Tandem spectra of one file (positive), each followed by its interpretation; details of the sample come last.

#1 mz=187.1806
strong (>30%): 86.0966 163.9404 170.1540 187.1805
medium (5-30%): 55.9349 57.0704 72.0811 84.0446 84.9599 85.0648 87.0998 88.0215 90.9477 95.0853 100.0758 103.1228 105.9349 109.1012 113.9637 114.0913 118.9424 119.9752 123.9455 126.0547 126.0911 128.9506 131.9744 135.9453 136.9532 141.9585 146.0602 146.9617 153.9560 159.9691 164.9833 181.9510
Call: C10H23N2O+; most likely C10H22N2O as [M+H]+. No structure assigned. Some main peaks are unassigned, so the spectrum may be mixed. RT 1.3 min.

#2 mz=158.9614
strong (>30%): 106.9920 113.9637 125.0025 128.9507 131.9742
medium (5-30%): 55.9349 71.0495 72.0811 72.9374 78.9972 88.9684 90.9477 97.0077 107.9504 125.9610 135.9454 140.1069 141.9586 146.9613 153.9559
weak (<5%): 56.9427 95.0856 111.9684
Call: Likely inorganic or metal-containing ion. RT 1.3 min.

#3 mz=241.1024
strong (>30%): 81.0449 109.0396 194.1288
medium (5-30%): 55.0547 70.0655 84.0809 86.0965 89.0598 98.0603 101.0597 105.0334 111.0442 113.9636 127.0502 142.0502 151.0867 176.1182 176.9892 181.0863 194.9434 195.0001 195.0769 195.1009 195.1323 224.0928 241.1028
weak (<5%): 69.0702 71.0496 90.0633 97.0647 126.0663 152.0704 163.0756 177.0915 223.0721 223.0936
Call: Fragments with one fitting formula: 151.0867 C8H11N2O+, 127.0502 C5H7N2O2+, 111.0442 C6H7O2+, 109.0396 C5H5N2O+, 98.0603 C5H8NO+, 89.0598 C4H9O2+, 86.0965 C5H12N+, 84.0809 C5H10N+, 81.0449 C4H5N2+, 70.0655 C4H8N+, 55.0547 C4H7+. No confident formula. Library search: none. RT 1.3 min.

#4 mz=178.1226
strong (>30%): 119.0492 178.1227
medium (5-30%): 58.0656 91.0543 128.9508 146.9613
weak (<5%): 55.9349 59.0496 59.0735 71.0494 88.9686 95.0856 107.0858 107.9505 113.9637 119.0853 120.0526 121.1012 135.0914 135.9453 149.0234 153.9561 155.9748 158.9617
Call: [M]+ of C11H16NO; a weak lead is trimethyl(phenacyl)azanium, C[N+](C)(C)CC(=O)c1ccccc1 or something close to it. RT 1.3 min.
Structure candidates for C11H16NO [M]+, most likely first: trimethyl(phenacyl)azanium, C[N+](C)(C)CC(=O)c1ccccc1, p=0.36 | something else, p=0.64
Annotated peaks: m/z 58.0656 C3H8N+ | m/z 59.0496 C3H7O+ | m/z 71.0494 C4H7O+ | m/z 91.0543 C7H7+ | m/z 95.0856 C7H11+ | m/z 119.0492 C8H7O+ | m/z 178.1227 C11H16NO+ precursor

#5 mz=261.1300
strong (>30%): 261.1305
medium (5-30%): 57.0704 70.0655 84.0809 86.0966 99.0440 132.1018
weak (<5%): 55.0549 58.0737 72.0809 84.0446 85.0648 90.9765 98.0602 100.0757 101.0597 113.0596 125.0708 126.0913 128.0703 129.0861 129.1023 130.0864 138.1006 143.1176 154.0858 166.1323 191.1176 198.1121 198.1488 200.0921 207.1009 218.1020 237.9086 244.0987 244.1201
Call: Fragments with one fitting formula: 57.0704 C4H9+, 55.0549 C4H7+. No confident formula. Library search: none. RT 1.2 min.

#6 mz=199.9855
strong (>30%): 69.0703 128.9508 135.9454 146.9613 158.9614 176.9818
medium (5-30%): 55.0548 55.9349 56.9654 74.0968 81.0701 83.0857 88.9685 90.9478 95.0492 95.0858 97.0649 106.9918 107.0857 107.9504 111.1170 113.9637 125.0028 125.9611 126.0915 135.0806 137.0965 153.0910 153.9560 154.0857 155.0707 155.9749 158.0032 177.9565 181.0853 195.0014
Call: Reads as iron adduct ion (FeC3H9N2O3Na+). This scan alone may not settle the call. RT 1.2 min.

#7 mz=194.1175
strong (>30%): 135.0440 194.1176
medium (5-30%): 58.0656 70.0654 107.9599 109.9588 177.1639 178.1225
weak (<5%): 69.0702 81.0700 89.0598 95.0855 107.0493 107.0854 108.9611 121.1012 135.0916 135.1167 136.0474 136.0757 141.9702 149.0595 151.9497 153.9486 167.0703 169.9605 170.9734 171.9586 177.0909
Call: C11H16NO2+; most likely C11H15NO2 as [M+H]+. No structure assigned. RT 1.2 min.
Annotated peaks: m/z 58.0656 C3H8N+ | m/z 70.0654 C4H8N+ | m/z 95.0855 C7H11+ | m/z 107.0493 C7H7O+ | m/z 107.0854 C8H11+ | m/z 135.0440 C8H7O2+ | m/z 194.1176 C11H16NO2+ precursor

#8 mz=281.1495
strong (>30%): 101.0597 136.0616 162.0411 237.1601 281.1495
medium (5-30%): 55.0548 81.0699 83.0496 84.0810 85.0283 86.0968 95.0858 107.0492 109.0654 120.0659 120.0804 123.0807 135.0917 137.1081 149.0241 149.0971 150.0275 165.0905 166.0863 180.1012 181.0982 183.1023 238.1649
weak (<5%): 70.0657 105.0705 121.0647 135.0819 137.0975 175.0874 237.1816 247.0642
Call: [M+H]+ of C14H20N2O4; probably Val-Tyr, CC(C)C(N)C(=O)NC(Cc1ccc(O)cc1)C(=O)O or a near isomer. Likely class: Carboxylic acids and derivatives. This scan alone may not settle the call. RT 1.3 min.
Structure candidates for C14H20N2O4 [M+H]+, most likely first: Val-Tyr, CC(C)C(N)C(=O)NC(Cc1ccc(O)cc1)C(=O)O, p=0.35 | something else, p=0.65
Annotated peaks: m/z 55.0548 C4H7+ | m/z 70.0657 C4H8N+ | m/z 81.0699 C6H9+ | m/z 83.0496 C5H7O+ | m/z 84.0810 C5H10N+ | m/z 85.0283 C4H5O2+ | m/z 86.0968 C5H12N+ | m/z 95.0858 C7H11+ | m/z 101.0597 C5H9O2+ | m/z 105.0705 C8H9+ | m/z 107.0492 C7H7O+ | m/z 109.0654 C7H9O+ | m/z 120.0659 C4H10NO3+ | m/z 120.0804 C8H10N+ | m/z 121.0647 C8H9O+ | m/z 123.0807 C8H11O+ | m/z 135.0917 C8H11N2+ | m/z 137.1081 C8H13N2+ | m/z 149.0241 C8H5O3+ | m/z 149.0971 C10H13O+ | m/z 165.0905 C10H13O2+ | m/z 166.0863 C9H12NO2+ | m/z 175.0874 C10H11N2O+ | m/z 180.1012 C10H14NO2+ | m/z 183.1023 C10H15O3+ | m/z 237.1601 C13H21N2O2+ | m/z 281.1495 C14H21N2O4+ precursor

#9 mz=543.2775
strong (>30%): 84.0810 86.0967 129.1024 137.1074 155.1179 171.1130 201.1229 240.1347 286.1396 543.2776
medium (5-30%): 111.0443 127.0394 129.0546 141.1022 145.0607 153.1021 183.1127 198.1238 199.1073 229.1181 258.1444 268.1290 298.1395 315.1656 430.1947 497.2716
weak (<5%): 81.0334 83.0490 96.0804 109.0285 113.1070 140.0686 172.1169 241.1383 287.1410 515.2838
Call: Fragments with one fitting formula: 171.1130 C8H15N2O2+, 155.1179 C8H15N2O+, 145.0607 C5H9N2O3+, 137.1074 C8H13N2+, 129.1024 C6H13N2O+, 127.0394 C6H7O3+, 113.1070 C6H13N2+, 111.0443 C6H7O2+, 109.0285 C6H5O2+, 96.0804 C6H10N+, 86.0967 C5H12N+, 84.0810 C5H10N+. No confident formula. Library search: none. RT 1.3 min.

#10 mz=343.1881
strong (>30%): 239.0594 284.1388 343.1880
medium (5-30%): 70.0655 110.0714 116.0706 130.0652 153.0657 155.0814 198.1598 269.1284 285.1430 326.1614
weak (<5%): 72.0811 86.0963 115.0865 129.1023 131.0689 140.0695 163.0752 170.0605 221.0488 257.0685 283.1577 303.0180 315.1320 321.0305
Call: C17H23N6O2+; most likely C17H22N6O2 as [M+H]+. No structure assigned. This scan alone may not settle the call. RT 1.3 min.
Structure candidates for C17H22N6O2 [M+H]+, most likely first: NC(N)=NCCCC1NC(=O)C(Cc2c[nH]c3ccccc23)NC1=O, p=0.40 | something else, p=0.60
Annotated peaks: m/z 70.0655 C4H8N+ | m/z 72.0811 C4H10N+ | m/z 86.0963 C5H12N+ | m/z 110.0714 C5H8N3+ | m/z 115.0865 C5H11N2O+ | m/z 116.0706 C5H10NO2+ | m/z 129.1023 C6H13N2O+ | m/z 130.0652 C9H8N+ | m/z 153.0657 C7H9N2O2+ | m/z 155.0814 C7H11N2O2+ | m/z 163.0752 C10H11O2+ | m/z 170.0605 C11H8NO+ | m/z 284.1388 C16H18N3O2+ | m/z 326.1614 C17H20N5O2+ | m/z 343.1880 C17H23N6O2+ precursor

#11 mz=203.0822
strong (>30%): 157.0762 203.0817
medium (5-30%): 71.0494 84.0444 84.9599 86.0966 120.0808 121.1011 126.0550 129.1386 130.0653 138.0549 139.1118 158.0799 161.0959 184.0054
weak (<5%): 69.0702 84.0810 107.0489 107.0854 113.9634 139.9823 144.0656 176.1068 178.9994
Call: C11H11N2O2+; most likely C11H10N2O2 as [M+H]+. No structure assigned. This scan alone may not settle the call. RT 1.3 min.
Annotated peaks: m/z 71.0494 C4H7O+ | m/z 84.0444 C4H6NO+ | m/z 120.0808 C8H10N+ | m/z 126.0550 C6H8NO2+ | m/z 130.0653 C9H8N+ | m/z 138.0549 C7H8NO2+ | m/z 157.0762 C10H9N2+ | m/z 203.0817 C11H11N2O2+ precursor

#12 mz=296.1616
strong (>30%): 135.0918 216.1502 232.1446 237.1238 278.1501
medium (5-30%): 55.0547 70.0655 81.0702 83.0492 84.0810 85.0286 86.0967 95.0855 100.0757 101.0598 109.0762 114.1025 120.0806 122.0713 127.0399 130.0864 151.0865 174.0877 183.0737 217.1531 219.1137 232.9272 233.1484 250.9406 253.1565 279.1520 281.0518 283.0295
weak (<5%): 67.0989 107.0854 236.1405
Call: Best ion formula, uncertain: C14H22N3O4+. RT 1.2 min.
Annotated peaks: m/z 55.0547 C4H7+ | m/z 70.0655 C4H8N+ | m/z 81.0702 C6H9+ | m/z 83.0492 C5H7O+ | m/z 84.0810 C5H10N+ | m/z 85.0286 C4H5O2+ | m/z 86.0967 C5H12N+ | m/z 95.0855 C7H11+ | m/z 100.0757 C5H10NO+ | m/z 101.0598 C5H9O2+ | m/z 107.0854 C8H11+ | m/z 109.0762 C6H9N2+ | m/z 114.1025 C5H12N3+ | m/z 120.0806 C8H10N+ | m/z 122.0713 C6H8N3+ | m/z 127.0399 C6H7O3+ | m/z 130.0864 C6H12NO2+ | m/z 135.0918 C8H11N2+ | m/z 151.0865 C8H11N2O+ | m/z 174.0877 C6H12N3O3+ | m/z 216.1502 C13H18N3+ | m/z 219.1137 C12H15N2O2+ | m/z 232.1446 C13H18N3O+ | m/z 237.1238 C12H17N2O3+ | m/z 278.1501 C14H20N3O3+

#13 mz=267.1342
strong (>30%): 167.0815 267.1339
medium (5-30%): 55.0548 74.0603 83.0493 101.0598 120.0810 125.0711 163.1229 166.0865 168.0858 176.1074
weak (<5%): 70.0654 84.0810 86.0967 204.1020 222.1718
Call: [M+H]+ of C13H18N2O4; a weak lead is H-Thr-Phe-OH, CC(O)C(N)C(=O)NC(Cc1ccccc1)C(=O)O or something close to it. Likely class: Carboxylic acids and derivatives. RT 1.3 min.
Structure candidates for C13H18N2O4 [M+H]+, most likely first: H-Thr-Phe-OH, CC(O)C(N)C(=O)NC(Cc1ccccc1)C(=O)O, p=0.63 | something else, p=0.37
Annotated peaks: m/z 55.0548 C4H7+ | m/z 74.0603 C3H8NO+ | m/z 83.0493 C5H7O+ | m/z 101.0598 C5H9O2+ | m/z 120.0810 C8H10N+ | m/z 125.0711 C6H9N2O+ | m/z 163.1229 C10H15N2+ | m/z 166.0865 C9H12NO2+ | m/z 167.0815 C8H11N2O2+ | m/z 176.1074 C11H14NO+ | m/z 204.1020 C12H14NO2+ | m/z 267.1339 C13H19N2O4+ precursor

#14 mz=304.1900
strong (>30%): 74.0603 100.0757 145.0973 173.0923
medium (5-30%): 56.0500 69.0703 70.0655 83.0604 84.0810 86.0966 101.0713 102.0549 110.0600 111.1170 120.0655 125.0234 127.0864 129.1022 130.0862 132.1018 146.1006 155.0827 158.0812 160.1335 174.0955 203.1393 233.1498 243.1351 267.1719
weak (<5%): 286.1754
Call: Best ion formula, uncertain: C18H26NO3+. This scan alone may not settle the call. RT 1.3 min.

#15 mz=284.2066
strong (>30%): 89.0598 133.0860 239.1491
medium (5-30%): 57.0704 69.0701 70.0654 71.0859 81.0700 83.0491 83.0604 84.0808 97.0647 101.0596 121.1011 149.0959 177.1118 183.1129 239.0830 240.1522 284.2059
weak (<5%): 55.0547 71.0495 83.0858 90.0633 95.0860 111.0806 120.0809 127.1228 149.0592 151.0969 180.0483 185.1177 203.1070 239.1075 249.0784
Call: C12H30NO6+; most likely C12H26O6 as [M+NH4]+. No structure assigned. Likely class: Organooxygen compounds. This scan alone may not settle the call. RT 1.2 min.
Structure candidates for C12H26O6 [M+NH4]+, most likely first: 3,6,9,12,15-Pentaoxaheptadecan-1-ol, CCOCCOCCOCCOCCOCCO, p=0.49 | something else, p=0.51
Annotated peaks: m/z 55.0547 C4H7+ | m/z 57.0704 C4H9+ | m/z 69.0701 C5H9+ | m/z 71.0859 C5H11+ | m/z 81.0700 C6H9+ | m/z 83.0491 C5H7O+ | m/z 89.0598 C4H9O2+ | m/z 97.0647 C6H9O+ | m/z 101.0596 C5H9O2+ | m/z 133.0860 C6H13O3+ | m/z 149.0959 C10H13O+ | m/z 239.1491 C10H23O6+ | m/z 284.2059 C12H30NO6+ precursor

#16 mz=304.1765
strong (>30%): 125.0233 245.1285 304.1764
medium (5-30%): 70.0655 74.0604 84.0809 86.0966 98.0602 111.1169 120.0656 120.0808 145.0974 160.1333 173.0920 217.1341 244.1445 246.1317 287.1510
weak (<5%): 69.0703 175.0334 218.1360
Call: [M+H]+ of C15H21N5O2; probably N=C(N)NCCCC1NC(=O)C(Cc2ccccc2)NC1=O or a near isomer. Likely class: Carboxylic acids and derivatives. RT 1.2 min.
Structure candidates for C15H21N5O2 [M+H]+, most likely first: N=C(N)NCCCC1NC(=O)C(Cc2ccccc2)NC1=O, p=0.71 | something else, p=0.29
Annotated peaks: m/z 70.0655 C4H8N+ | m/z 74.0604 C3H8NO+ | m/z 84.0809 C5H10N+ | m/z 86.0966 C5H12N+ | m/z 98.0602 C5H8NO+ | m/z 111.1169 C8H15+ | m/z 120.0808 C8H10N+ | m/z 145.0974 C6H13N2O2+ | m/z 160.1333 C8H18NO2+ | m/z 217.1341 C13H17N2O+ | m/z 244.1445 C14H18N3O+ | m/z 245.1285 C14H17N2O2+ | m/z 287.1510 C15H19N4O2+ | m/z 304.1764 C15H22N5O2+ precursor

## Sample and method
Species: Rattus norvegicus
MS platform: Q Exactive
This injection: material: feces
Title: ONR RatStudy
